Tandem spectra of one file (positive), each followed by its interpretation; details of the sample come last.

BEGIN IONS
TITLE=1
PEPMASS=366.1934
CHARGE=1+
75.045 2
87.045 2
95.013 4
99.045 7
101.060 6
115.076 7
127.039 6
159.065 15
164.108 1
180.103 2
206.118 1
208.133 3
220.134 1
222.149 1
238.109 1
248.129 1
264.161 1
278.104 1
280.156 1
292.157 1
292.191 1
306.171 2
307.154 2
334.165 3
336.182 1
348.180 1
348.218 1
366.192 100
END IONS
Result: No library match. Candidate ion formulas, none certain: C19H28NO6+, score 0.55. If right, neutral C19H27NO6, [M+H]+. Assuming C19H28NO6+: fragments: 348.180 C19H26NO5+, 336.182 C18H26NO5+, 334.165 C18H24NO5+, 307.154 C17H23O5+, 306.171 C17H24NO4+, 292.191 C17H26NO3+, 292.157 C16H22NO4+, 280.156 C15H22NO4+, 278.104 C14H16NO5+, 264.161 C15H22NO3+, 248.129 C14H18NO3+, 238.109 C12H16NO4+, 222.149 C13H20NO2+, 220.134 C13H18NO2+, 208.133 C12H18NO2+, 206.118 C12H16NO2+, 180.103 C10H14NO2+, 164.108 C10H14NO+, 159.065 C7H11O4+, 127.039 C6H7O3+, 115.076 C6H11O2+, 101.060 C5H9O2+, 99.045 C5H7O2+, 95.013 C5H3O2+, 87.045 C4H7O2+, 75.045 C3H7O2+. It comes off at 38 s.

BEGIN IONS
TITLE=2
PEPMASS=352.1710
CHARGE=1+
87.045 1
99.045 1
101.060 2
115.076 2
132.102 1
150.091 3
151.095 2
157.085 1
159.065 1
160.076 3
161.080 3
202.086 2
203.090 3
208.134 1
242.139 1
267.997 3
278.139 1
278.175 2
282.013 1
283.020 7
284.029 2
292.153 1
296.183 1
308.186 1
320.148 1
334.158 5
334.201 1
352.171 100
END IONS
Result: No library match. Formula: undetermined. Precursor loses CH4O to 320.148. Low-mass fragments fit 87.045 C4H7O2+. It comes off at 39 s.

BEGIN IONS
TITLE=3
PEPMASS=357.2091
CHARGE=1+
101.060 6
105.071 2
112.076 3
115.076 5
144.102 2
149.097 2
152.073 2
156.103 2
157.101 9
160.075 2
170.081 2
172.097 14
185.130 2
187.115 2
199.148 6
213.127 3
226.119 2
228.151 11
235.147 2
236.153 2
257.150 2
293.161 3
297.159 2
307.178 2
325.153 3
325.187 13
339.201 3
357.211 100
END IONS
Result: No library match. Formula: undetermined. Precursor loses H2O to 339.201. Low-mass fragments fit 157.101 C12H13+, 156.103 C8H14NO2+, 105.071 C8H9+. It comes off at 40 s.

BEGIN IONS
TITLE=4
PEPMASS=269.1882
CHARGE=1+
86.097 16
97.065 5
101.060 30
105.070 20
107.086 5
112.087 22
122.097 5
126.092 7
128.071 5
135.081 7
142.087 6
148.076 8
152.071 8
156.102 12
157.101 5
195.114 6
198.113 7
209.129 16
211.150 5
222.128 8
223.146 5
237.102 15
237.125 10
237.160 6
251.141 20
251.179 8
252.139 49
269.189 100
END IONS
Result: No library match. Formula: undetermined. Precursor loses H2O to 251.179. Low-mass fragments fit 122.097 C8H12N+, 107.086 C8H11+, 105.070 C8H9+, 86.097 C5H12N+. Commonly read as 86.097 (leucine or isoleucine immonium), though other structures fit. It comes off at 41 s.

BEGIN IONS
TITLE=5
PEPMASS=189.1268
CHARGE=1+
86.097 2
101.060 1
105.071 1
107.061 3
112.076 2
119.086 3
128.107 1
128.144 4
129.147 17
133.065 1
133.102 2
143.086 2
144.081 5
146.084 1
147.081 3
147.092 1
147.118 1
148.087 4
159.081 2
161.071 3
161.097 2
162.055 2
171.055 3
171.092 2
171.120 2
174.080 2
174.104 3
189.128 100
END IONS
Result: Tentative composition C13H17O+. It comes off at 41 s.

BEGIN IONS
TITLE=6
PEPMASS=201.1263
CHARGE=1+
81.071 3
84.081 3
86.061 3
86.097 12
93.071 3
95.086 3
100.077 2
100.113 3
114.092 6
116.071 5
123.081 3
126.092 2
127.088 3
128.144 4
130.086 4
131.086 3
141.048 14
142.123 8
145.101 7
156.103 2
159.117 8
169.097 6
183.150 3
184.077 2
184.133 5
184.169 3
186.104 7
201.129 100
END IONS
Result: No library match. Formula: undetermined. Precursor loses C2H2O to 159.117. Low-mass fragments fit 145.101 C11H13+, 131.086 C10H11+, 128.144 C8H18N+, 95.086 C7H11+, 93.071 C7H9+, 81.071 C6H9+. It comes off at 41 s.

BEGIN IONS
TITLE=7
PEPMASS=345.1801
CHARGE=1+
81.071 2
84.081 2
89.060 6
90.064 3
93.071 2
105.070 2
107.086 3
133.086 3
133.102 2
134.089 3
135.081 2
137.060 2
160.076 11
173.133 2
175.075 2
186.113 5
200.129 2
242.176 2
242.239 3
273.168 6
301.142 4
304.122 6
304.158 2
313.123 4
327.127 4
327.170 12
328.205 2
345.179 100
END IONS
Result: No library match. Formula: undetermined. Precursor loses H2O to 327.170. Low-mass fragments fit 133.102 C10H13+, 107.086 C8H11+, 105.070 C8H9+, 93.071 C7H9+, 89.060 C4H9O2+, 84.081 C5H10N+, 81.071 C6H9+. Commonly read as 89.060 (polyethylene glycol unit), 84.081 (lysine or pipecolate immonium), though other structures fit. It comes off at 42 s.

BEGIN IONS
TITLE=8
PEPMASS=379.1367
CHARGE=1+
81.071 2 C6H9+
95.087 2 C7H11+
107.086 2 C8H11+
109.102 2 C8H13+
119.086 2 C9H11+
121.102 2 C9H13+
151.075 2 C9H11O2+
245.118 2 C15H17O3+ (loss of C2H7NaO5)
259.135 2 C16H19O3+ (loss of CH5NaO5)
273.115 2 C16H17O4+ (loss of CH7NaO4)
273.150 2
287.130 2 C17H19O4+ (loss of H5NaO4)
291.122 2
301.145 2
303.122 3
303.159 2
317.138 3 C16H22NaO5+ (loss of CH2O3)
317.174 3
319.120 3 C17H19O6+ (loss of H5NaO2)
335.148 4 C16H24NaO6+ (loss of CO2)
335.185 3
343.155 2
347.112 7 C16H20NaO7+ (loss of CH4O)
347.169 13
361.129 5 C17H22NaO7+ (loss of H2O)
361.165 6
361.203 2
379.137 100 precursor
END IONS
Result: Tentative composition C17H24NaO8+. It comes off at 43 s.

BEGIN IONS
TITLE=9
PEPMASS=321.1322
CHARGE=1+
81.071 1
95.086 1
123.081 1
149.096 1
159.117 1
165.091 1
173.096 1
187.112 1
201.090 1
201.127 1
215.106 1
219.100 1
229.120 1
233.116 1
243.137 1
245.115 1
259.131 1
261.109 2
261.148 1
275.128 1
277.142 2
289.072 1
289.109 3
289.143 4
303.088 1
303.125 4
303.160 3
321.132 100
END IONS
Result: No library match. Formula: undetermined. Precursor loses H2O to 303.125, CO2 to 277.142, CH2O2 to 275.128. Low-mass fragments fit 159.117 C12H15+, 95.086 C7H11+, 81.071 C6H9+. It comes off at 44 s.

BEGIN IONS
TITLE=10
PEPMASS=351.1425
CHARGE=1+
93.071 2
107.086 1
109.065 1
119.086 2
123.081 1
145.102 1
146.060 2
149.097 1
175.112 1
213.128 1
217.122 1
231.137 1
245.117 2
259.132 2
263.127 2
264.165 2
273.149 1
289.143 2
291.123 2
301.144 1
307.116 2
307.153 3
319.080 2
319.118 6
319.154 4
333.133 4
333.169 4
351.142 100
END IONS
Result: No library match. Candidate ion formulas, none certain: C16H24NaO7+, score 0.34. Precursor loses H2O to 333.133, CH4O to 319.118, CO2 to 307.153, C2H4O2 to 291.123. Low-mass fragments fit 145.102 C11H13+, 119.086 C9H11+, 107.086 C8H11+, 93.071 C7H9+. It comes off at 44 s.

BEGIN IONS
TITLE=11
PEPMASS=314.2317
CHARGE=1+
83.086 4
107.086 5 C8H11+
144.102 4 C7H14NO2+ (loss of C10H18O2)
153.128 11 C10H17O+ (loss of C7H15NO3)
157.050 25 C7H9O4+ (loss of C10H23N)
159.117 4
162.113 61 C7H16NO3+ (loss of C10H16O)
176.128 23 C8H18NO3+ (loss of C9H14O)
177.091 5
187.112 5
205.123 5
215.107 4
219.102 4
219.138 7 C14H19O2+ (loss of C3H13NO2)
233.117 5
237.112 5
247.133 7
251.128 5
255.159 100 C14H23O4+ (loss of C3H9N)
261.148 5
265.143 5
273.110 6
273.146 14
279.123 9
279.159 6
297.133 6
297.169 4
314.233 80 precursor
END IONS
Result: Tentative composition C17H32NO4+. It comes off at 44 s.

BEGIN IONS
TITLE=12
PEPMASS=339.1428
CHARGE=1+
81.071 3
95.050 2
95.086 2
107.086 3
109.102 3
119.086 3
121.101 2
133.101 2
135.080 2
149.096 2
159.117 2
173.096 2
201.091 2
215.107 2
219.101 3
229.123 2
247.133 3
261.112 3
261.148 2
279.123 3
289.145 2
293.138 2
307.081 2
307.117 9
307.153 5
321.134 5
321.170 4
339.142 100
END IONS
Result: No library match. Candidate ion formulas, none certain: C17H23O7+, score 0.89. If right, neutral C17H22O7, [M+H]+. Assuming C17H23O7+: main product ions: 321.134 C17H21O6+, 307.117 C16H19O6+, 293.138 C16H21O5+, 279.123 C15H19O5+, 261.148 C16H21O3+, 261.112 C15H17O4+, 247.133 C15H19O3+, 229.123 C15H17O2+, 219.101 C13H15O3+, 215.107 C14H15O2+, 201.091 C13H13O2+, 173.096 C12H13O+, 159.117 C12H15+, 149.096 C10H13O+, 135.080 C9H11O+, 133.101 C10H13+, 121.101 C9H13+, 119.086 C9H11+, 109.102 C8H13+, 107.086 C8H11+, 95.086 C7H11+, 95.050 C6H7O+, 81.071 C6H9+. Precursor loses H2O to 321.134, CH4O to 307.117, CH2O2 to 293.138, C2H4O2 to 279.123. It comes off at 44 s.

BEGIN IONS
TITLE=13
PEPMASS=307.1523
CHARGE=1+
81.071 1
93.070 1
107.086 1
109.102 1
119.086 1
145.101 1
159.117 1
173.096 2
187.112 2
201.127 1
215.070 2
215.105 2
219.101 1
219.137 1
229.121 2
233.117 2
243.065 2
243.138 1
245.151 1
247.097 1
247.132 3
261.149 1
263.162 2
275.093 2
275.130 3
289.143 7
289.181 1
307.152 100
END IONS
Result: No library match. Formula: undetermined. Precursor loses H2O to 289.143, CO2 to 263.162, C2H4O2 to 247.132, C6H10O5 to 145.101. Low-mass fragments fit 145.101 C11H13+, 119.086 C9H11+, 109.102 C8H13+, 107.086 C8H11+, 93.070 C7H9+, 81.071 C6H9+. It comes off at 44 s.

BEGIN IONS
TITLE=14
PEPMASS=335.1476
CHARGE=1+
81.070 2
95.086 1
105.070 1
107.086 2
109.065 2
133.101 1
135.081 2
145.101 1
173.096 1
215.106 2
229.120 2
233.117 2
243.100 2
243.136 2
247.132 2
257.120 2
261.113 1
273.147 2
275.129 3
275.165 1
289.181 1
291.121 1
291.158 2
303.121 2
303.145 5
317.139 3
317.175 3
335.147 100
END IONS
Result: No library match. Formula: undetermined. Precursor loses H2O to 317.139, CO2 to 291.158, C2H4O2 to 275.129, C6H10O5 to 173.096. Low-mass fragments fit 145.101 C11H13+, 133.101 C10H13+, 107.086 C8H11+, 105.070 C8H9+, 95.086 C7H11+, 81.070 C6H9+. It comes off at 44 s.

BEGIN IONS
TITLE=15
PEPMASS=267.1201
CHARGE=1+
99.045 4 C5H7O2+ (loss of C7H13NaO3)
105.070 4 C8H9+ (loss of C4H11NaO5)
107.086 4 C8H11+ (loss of C4H9NaO5)
109.065 5 C7H9O+ (loss of C5H11NaO4)
119.086 6 C9H11+ (loss of C3H9NaO5)
121.101 4 C9H13+ (loss of C3H7NaO5)
123.081 4 C8H11O+ (loss of C4H9NaO4)
133.101 7 C10H13+ (loss of C2H7NaO5)
145.101 3 C11H13+ (loss of CH7NaO5)
147.081 4 C10H11O+ (loss of C2H9NaO4)
147.117 4 C11H15+ (loss of CH5NaO5)
149.096 5 C10H13O+ (loss of C2H7NaO4)
161.096 6 C11H13O+ (loss of CH7NaO4)
163.112 4 C11H15O+ (loss of CH5NaO4)
165.091 4 C10H13O2+ (loss of C2H7NaO3)
175.112 4 C12H15O+ (loss of H5NaO4)
179.107 4 C11H15O2+ (loss of CH5NaO3)
189.128 8
203.143 5
207.101 4
207.138 8
217.123 4
221.154 4
231.138 7
235.132 6
237.110 16 C11H18NaO4+ (loss of CH2O)
249.148 15
267.121 100 precursor
END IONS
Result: Tentative composition C12H20NaO5+. It comes off at 45 s.

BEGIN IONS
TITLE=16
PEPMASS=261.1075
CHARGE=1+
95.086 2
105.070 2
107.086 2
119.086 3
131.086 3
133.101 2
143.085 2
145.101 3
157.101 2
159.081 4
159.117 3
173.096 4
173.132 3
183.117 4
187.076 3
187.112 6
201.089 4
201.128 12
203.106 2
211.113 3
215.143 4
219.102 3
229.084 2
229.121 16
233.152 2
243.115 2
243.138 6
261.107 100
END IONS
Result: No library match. Formula: undetermined. Precursor loses CH4O to 229.084. Low-mass fragments fit 157.101 C12H13+, 145.101 C11H13+, 133.101 C10H13+, 131.086 C10H11+, 119.086 C9H11+, 107.086 C8H11+, 105.070 C8H9+, 95.086 C7H11+. It comes off at 45 s.

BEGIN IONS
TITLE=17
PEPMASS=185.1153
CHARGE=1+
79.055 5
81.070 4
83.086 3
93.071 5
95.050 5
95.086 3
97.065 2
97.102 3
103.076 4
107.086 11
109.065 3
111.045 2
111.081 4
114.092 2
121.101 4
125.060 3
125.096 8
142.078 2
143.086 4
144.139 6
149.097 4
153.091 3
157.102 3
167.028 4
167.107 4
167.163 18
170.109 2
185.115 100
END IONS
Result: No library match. Formula: undetermined. It comes off at 46 s.

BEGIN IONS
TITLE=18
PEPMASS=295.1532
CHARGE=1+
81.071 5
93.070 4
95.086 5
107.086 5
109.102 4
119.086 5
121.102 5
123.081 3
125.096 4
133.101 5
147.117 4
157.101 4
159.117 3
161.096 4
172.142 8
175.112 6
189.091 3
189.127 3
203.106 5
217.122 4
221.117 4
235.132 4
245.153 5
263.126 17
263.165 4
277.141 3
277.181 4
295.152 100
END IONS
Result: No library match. Formula: undetermined. Precursor loses C6H10O5 to 133.101. Low-mass fragments fit 147.117 C11H15+, 133.101 C10H13+, 121.102 C9H13+, 119.086 C9H11+, 109.102 C8H13+, 107.086 C8H11+, 95.086 C7H11+, 93.070 C7H9+, 81.071 C6H9+. It comes off at 46 s.

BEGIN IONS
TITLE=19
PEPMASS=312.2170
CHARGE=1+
79.055 8 C6H7+
81.071 12 C6H9+
87.045 5 C4H7O2+
88.040 4
90.056 100 C3H8NO2+
91.055 4 C7H7+
93.070 16 C7H9+
95.086 8 C7H11+
105.070 3
107.086 12 C8H11+
109.102 3
114.055 2
119.086 3
121.102 11 C9H13+ (loss of C8H17NO4)
131.086 3
135.081 3
135.117 3
145.101 3
149.096 3
161.133 3
163.148 13 C12H19+ (loss of C5H11NO4)
177.164 4
187.148 4 C14H19+ (loss of C3H11NO4)
205.159 9 C14H21O+ (loss of C3H9NO3)
294.207 11 C17H28NO3+ (loss of H2O)
312.220 3 precursor
END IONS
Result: Ion C17H30NO4+, likely [M+H]+ of C17H29NO4; structure open. Likely class: Carboxylic acids and derivatives. It comes off at 47 s.

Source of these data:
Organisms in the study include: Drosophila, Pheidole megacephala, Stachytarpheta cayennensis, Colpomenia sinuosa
MS platform: Q Exactive
Preparation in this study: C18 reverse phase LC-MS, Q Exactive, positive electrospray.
Run details: latitude and longitude as deposited: 21.63 N, 158.05 W; extract: methanol (100%); method: C18 reverse phase, positive mode, Q Exactive; material: seawater dissolved organic matter
Data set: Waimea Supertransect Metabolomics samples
